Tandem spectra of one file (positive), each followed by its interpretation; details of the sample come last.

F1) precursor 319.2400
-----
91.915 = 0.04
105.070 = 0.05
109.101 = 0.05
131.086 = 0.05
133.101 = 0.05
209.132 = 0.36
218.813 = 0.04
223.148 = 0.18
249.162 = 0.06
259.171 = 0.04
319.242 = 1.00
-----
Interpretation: Ion formula probably C24H31+. A better scan would help confirm this. Observed at 4.3 min.
Assigned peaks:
319.242: C24H31+ precursor
223.148: C17H19+ loss of C7H12
209.132: C16H17+ loss of C8H14
133.101: C10H13+ loss of C14H18
131.086: C10H11+ loss of C14H20
109.101: C8H13+
105.070: C8H9+

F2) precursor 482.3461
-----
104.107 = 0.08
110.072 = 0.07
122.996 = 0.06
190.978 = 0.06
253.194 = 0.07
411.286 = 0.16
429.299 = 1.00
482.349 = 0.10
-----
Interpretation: Ion C27H48NO6+, likely [M+NH4]+ of C27H44O6; structure open. Class: Steroids and steroid derivatives. A better scan would help confirm this. Observed at 4.3 min.
Structure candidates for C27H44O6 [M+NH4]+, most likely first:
Ecdysone, CC(C(O)CCC(C)(C)O)C1CCC2(O)C3=CC(=O)C4CC(O)C(O)CC4(C)C3CCC12C, p=12%
CC(=CCCC(C)C1CCC2C3C(O)C(O)C4CC(O)CCC4(C)C3CC(O)C12C)C(=O)O, p=3%
CC(CCCC(C)C1CCC2C3C(CCC12C)C1(C)CCC(O)(O)CC1=CC3(O)O)C(=O)O, p=3%
none of these, p=82%
Assigned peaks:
482.349: C27H48NO6+ precursor
429.299: C27H41O4+ loss of 2 H2O + NH3
253.194: C19H25+

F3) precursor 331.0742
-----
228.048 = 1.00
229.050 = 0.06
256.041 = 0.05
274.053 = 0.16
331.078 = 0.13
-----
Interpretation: Ion formula probably C16H15N2O4S+. Class: Carboxylic acids and derivatives. Observed at 4.4 min.
Structure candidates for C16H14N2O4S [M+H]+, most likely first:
CC(C(=O)NCC(=O)O)c1ccc2oc(-c3cccs3)nc2c1 (in silico), p=12%
none of these, p=88%
Assigned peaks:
331.078: C16H15N2O4S+ precursor
274.053: C14H12NO3S+ loss of C2H3NO
256.041: C14H10NO2S+ loss of C2H5NO2
228.048: C13H10NOS+ loss of C3H5NO3

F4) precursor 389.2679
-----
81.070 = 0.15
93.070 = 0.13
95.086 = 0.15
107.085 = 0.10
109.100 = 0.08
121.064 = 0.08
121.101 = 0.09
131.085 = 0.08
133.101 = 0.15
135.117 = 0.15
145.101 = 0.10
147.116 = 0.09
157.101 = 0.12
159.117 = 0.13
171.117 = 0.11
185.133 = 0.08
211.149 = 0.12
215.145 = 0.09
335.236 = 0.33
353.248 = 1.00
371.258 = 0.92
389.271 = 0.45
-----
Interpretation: [M+H-2H2O]+ of C24H40O6; probably CC(CCC(=O)O)C1CCC2C3C(O)C(O)C4CC(O)CCC4(C)C3CC(O)C12C or a near isomer. Class: Steroids and steroid derivatives. Observed at 4.4 min.
Structure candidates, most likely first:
3beta,7alpha,12alpha-Trihydroxychol-5-en-24-oic Acid, CC(CCC(=O)O)C1CCC2C3C(O)C=C4CC(O)CCC4(C)C3CC(O)C12C as [M+H-H2O]+, p=11%
CC(CCC(=O)O)C1CCC2C3C(O)C(O)C4CC(O)CCC4(C)C3CC(O)C12C as [M+H-2H2O]+, p=5%
CC(CCC(=O)O)C1CCC2C3C(=O)C(O)C4CC(O)CCC4(C)C3CCC12C as [M+H-H2O]+, p=4%
none of these, p=80%
Assigned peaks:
389.271: C24H37O4+ precursor
371.258: C24H35O3+ loss of H2O
353.248: C24H33O2+ loss of 2 H2O
335.236: C24H31O+ loss of 3 H2O
211.149: C16H19+ loss of C8H18O4
185.133: C14H17+
171.117: C13H15+
159.117: C12H15+
157.101: C12H13+
147.116: C11H15+
145.101: C11H13+
135.117: C10H15+
133.101: C10H13+
131.085: C10H11+
121.101: C9H13+
121.064: C8H9O+
109.100: C8H13+
107.085: C8H11+
95.086: C7H11+
93.070: C7H9+
81.070: C6H9+

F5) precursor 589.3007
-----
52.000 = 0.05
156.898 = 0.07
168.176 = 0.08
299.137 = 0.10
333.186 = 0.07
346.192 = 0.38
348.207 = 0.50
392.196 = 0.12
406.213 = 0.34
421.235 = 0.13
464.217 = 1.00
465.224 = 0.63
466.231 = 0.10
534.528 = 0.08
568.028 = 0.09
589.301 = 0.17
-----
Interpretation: Ion C33H41N4O6+, likely [M+H]+ of C33H40N4O6; structure open. Class: Tetrapyrroles and derivatives. Observed at 4.4 min.
Structure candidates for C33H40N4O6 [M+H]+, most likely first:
CC=C1C(=CC2=NC(=Cc3[nH]c(CC4NC(=O)C(CC)=C4C)c(C)c3CCC(=O)O)C(CCC(=O)O)=C2C)NC(=O)C1C (in silico), p=13%
none of these, p=87%
Assigned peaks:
589.301: C33H41N4O6+ precursor
465.224: C26H31N3O5+•
464.217: C26H30N3O5+ loss of C7H11NO
406.213: C24H28N3O3+ loss of C9H13NO3
392.196: C23H26N3O3+ loss of C10H15NO3
348.207: C22H26N3O+
346.192: C22H24N3O+
333.186: C23H25O2+

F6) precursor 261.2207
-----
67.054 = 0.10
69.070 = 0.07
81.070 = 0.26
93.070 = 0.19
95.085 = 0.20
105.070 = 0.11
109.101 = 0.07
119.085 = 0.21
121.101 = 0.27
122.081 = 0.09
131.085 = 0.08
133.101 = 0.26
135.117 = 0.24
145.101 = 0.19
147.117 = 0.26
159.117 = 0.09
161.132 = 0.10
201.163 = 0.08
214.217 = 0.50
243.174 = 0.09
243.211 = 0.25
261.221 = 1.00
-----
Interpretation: Composition C18H29O+; not identified further. Observed at 4.4 min.
Assigned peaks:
261.221: C18H29O+ precursor
243.211: C18H27+ loss of H2O
201.163: C15H21+ loss of C3H8O
161.132: C12H17+ loss of C6H12O
159.117: C12H15+ loss of C6H14O
147.117: C11H15+ loss of C7H14O
145.101: C11H13+ loss of C7H16O
135.117: C10H15+ loss of C8H14O
133.101: C10H13+ loss of C8H16O
131.085: C10H11+ loss of C8H18O
121.101: C9H13+ loss of C9H16O
119.085: C9H11+ loss of C9H18O
109.101: C8H13+ loss of C10H16O
105.070: C8H9+ loss of C10H20O
95.085: C7H11+ loss of C11H18O
93.070: C7H9+ loss of C11H20O
81.070: C6H9+ loss of C12H20O
69.070: C5H9+ loss of C13H20O
67.054: C5H7+ loss of C13H22O

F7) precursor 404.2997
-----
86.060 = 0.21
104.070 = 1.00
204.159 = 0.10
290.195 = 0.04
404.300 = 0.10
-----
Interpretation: Ion formula probably C21H42NO6+. Another ion of the same compound would help confirm this. Observed at 4.4 min.
Assigned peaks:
404.300: C21H42NO6+ precursor
204.159: C10H22NO3+

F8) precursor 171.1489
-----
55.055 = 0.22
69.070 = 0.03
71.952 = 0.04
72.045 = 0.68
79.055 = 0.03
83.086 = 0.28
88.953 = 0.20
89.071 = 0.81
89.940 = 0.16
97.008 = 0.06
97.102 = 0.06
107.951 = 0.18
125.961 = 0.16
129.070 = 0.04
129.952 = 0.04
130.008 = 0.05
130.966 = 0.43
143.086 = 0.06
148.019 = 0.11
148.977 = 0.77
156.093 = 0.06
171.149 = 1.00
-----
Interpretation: Tentatively 3-Cyclohexyl-1,1-dimethylurea, CN(C)C(=O)NC1CCCCC1 (C9H18N2O, [M+H]+). Observed at 4.4 min.

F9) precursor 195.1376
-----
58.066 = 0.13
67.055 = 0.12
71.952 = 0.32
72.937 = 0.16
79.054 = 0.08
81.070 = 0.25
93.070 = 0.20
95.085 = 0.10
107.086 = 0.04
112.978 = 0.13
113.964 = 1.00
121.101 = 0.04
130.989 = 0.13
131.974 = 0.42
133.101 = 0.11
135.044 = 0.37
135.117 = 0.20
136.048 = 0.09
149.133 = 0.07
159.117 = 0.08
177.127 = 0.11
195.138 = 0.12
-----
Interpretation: Ion C12H19O2+, likely [M+H]+ of C12H18O2; structure open. Much of the strong signal is not assigned to this ion. Observed at 4.4 min.

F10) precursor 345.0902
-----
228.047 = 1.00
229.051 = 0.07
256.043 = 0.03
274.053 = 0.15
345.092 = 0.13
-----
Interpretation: Ion C17H17N2O4S+, likely [M+H]+ of C17H16N2O4S; structure open. A better scan would help confirm this. Observed at 4.4 min.
Assigned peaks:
345.092: C17H17N2O4S+ precursor
274.053: C14H12NO3S+ loss of C3H5NO
228.047: C13H10NOS+ loss of C4H7NO3

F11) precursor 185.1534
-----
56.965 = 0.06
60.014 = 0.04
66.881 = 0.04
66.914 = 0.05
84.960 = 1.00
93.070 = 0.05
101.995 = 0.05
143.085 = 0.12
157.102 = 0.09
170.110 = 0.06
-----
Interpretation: Ion formula probably C11H21O2+. Much of the strong signal is not assigned to this ion. Observed at 4.4 min.

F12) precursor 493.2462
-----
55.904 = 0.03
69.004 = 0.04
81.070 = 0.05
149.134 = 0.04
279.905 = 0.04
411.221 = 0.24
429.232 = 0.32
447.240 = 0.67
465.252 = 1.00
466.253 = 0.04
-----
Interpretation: Precursor loses CO to 465.252, CH2O2 to 447.240, CH2O2 + H2O to 429.232. Formula candidates: C26H38ClN2O5+ (76% of fragment height). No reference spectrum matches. Observed at 4.5 min.

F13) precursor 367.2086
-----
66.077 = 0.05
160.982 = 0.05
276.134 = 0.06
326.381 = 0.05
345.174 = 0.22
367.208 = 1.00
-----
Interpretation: Ion formula probably C18H32NaO6+. A better scan would help confirm this. Observed at 4.5 min.

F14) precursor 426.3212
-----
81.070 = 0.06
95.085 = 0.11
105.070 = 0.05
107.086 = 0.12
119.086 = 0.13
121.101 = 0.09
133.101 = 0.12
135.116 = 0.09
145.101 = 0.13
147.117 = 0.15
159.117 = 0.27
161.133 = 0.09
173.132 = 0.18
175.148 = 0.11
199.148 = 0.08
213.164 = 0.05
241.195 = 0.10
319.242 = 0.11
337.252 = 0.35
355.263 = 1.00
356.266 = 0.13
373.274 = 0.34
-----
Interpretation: [M+NH4]+ of C24H40O5, probably Muricholic acid, CC(CCC(=O)O)C1CCC2C3C(O)C(O)C4CC(O)CCC4(C)C3CCC12C. Class: Steroids and steroid derivatives. Observed at 4.5 min.
Structure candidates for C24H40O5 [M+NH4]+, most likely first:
Muricholic acid, CC(CCC(=O)O)C1CCC2C3C(O)C(O)C4CC(O)CCC4(C)C3CCC12C, p=72%
CC(CCC(=O)O)C1CCC2C3C(O)CC4CC(O)CCC4(C)C3C(O)CC12C, p=5%
none of these, p=23%
Assigned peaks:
373.274: C24H37O3+ loss of 2 H2O + NH3
355.263: C24H35O2+ loss of H9NO3
337.252: C24H33O+ loss of H11NO4
213.164: C16H21+
199.148: C15H19+
175.148: C13H19+
173.132: C13H17+
161.133: C12H17+
159.117: C12H15+
147.117: C11H15+
145.101: C11H13+
135.116: C10H15+
133.101: C10H13+
121.101: C9H13+
119.086: C9H11+
107.086: C8H11+
105.070: C8H9+
95.085: C7H11+
81.070: C6H9+

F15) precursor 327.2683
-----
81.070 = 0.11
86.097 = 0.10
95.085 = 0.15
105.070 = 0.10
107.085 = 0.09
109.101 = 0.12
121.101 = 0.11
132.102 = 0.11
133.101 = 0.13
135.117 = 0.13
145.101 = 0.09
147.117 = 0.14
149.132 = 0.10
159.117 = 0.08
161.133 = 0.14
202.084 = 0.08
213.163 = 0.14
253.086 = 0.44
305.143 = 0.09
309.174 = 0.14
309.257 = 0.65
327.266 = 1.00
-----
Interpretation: Fragments with one fitting formula: 161.133 C12H17+, 159.117 C12H15+, 149.132 C11H17+, 147.117 C11H15+, 145.101 C11H13+, 135.117 C10H15+, 133.101 C10H13+, 121.101 C9H13+, 109.101 C8H13+, 107.085 C8H11+, 105.070 C8H9+, 95.085 C7H11+, 86.097 C5H12N+, 81.070 C6H9+. Formula: undetermined. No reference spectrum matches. Observed at 4.5 min.

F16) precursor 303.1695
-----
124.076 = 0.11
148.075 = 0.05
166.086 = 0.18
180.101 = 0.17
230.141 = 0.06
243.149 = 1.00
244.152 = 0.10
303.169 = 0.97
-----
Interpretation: Tentatively CCC1=C(C)C(=O)NC1=Cc1[nH]c(C)c(CCC(=O)O)c1C or a related isomer (C17H22N2O3, [M+H]+). Observed at 4.6 min.
Structure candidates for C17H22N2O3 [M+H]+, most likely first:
CCC1=C(C)C(=O)NC1=Cc1[nH]c(C)c(CCC(=O)O)c1C, p=29%
CCC1=C(CC)C(=Cc2[nH]cc(CCC(=O)O)c2C)NC1=O, p=5%
CCC1=C(C)C(=O)NC1=Cc1cc(C)c(CCCC(=O)O)[nH]1, p=4%
none of these, p=62%
Assigned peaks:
303.169: C17H23N2O3+ precursor
243.149: C15H19N2O+ loss of C2H4O2
180.101: C10H14NO2+ loss of C7H9NO
166.086: C9H12NO2+ loss of C8H11NO
148.075: C9H10NO+ loss of C8H13NO2
124.076: C7H10NO+ loss of C10H13NO2

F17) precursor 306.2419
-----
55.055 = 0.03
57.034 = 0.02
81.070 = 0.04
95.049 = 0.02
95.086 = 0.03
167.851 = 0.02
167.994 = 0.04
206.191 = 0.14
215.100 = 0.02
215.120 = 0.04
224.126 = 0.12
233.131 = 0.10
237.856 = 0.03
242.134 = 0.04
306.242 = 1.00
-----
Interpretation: Composition C19H32NO2+; not identified further. A better scan would help confirm this. Observed at 4.6 min.

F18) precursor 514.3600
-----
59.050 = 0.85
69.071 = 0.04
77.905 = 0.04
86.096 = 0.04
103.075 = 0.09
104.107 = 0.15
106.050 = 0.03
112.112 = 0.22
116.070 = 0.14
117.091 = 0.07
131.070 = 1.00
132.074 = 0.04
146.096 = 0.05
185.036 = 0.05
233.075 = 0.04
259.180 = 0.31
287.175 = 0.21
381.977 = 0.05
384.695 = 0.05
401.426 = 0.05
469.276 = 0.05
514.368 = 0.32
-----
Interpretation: Ion formula probably C24H52NO10+. Observed at 4.6 min.
Assigned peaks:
131.070: C6H11O3+
117.091: C6H13O2+
103.075: C5H11O2+
69.071: C5H9+
59.050: C3H7O+

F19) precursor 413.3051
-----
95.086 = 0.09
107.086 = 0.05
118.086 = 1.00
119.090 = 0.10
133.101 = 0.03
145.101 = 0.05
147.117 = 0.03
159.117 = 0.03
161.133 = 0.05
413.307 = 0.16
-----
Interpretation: Ion formula probably C27H41O3+. Another ion of the same compound would help confirm this. Much of the strong signal is not assigned to this ion. Observed at 4.6 min.

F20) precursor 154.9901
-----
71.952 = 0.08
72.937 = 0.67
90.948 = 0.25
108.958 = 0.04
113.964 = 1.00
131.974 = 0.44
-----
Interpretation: Likely inorganic or metal-containing ion. Observed at 4.7 min.

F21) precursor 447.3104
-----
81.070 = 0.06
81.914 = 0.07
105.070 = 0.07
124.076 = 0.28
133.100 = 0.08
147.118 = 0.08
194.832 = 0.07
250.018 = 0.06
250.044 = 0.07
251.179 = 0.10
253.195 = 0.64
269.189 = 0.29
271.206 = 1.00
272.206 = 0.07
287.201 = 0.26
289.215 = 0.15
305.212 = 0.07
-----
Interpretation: Ion C27H43O5+, likely [M+H]+ of C27H42O5; structure open. Class: Steroids and steroid derivatives. Observed at 4.7 min.
Assigned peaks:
305.212: C19H29O3+ loss of C8H14O2
289.215: C19H29O2+ loss of C8H14O3
287.201: C19H27O2+ loss of C8H16O3
271.206: C19H27O+ loss of C8H16O4
269.189: C19H25O+ loss of C8H18O4
253.195: C19H25+ loss of C8H18O5
147.118: C11H15+
105.070: C8H9+
81.070: C6H9+

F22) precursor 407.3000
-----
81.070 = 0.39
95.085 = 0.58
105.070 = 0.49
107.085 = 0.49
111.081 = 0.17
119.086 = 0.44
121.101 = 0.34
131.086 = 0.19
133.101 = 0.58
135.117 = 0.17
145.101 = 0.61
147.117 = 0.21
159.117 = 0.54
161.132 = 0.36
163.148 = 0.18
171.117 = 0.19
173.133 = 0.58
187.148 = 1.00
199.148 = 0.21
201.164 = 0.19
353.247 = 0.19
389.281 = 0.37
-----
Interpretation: Formula candidates: C21H43O7+ (92% of fragment height). If right, neutral C21H42O7, [M+H]+. Assuming C21H43O7+: main product ions: 201.164 C15H21+, 199.148 C15H19+, 187.148 C14H19+, 173.133 C13H17+, 171.117 C13H15+, 163.148 C12H19+, 161.132 C12H17+, 159.117 C12H15+, 147.117 C11H15+, 145.101 C11H13+, 135.117 C10H15+, 133.101 C10H13+, 131.086 C10H11+, 121.101 C9H13+, 119.086 C9H11+, 111.081 C7H11O+, 107.085 C8H11+, 105.070 C8H9+, 95.085 C7H11+, 81.070 C6H9+. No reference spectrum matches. Observed at 4.7 min.

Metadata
Organism or sample type: Mus musculus
Instrument: Q Exactive
Preparation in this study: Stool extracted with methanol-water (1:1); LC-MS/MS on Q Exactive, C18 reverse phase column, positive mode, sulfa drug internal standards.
Time: post stress
Method: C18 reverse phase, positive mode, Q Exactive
Strain: C57BL/6N
Material: stool
Sleep: sleep deprivation
Latitude and longitude as deposited: 42.06 N, 87.67 W
Treatment: BBS (control)
Extract: methanol-water (1:1)
Title: ONR Primary - Stool
Keywords: sleep, GNPS, ONR, Stool, Metabolomics
Repository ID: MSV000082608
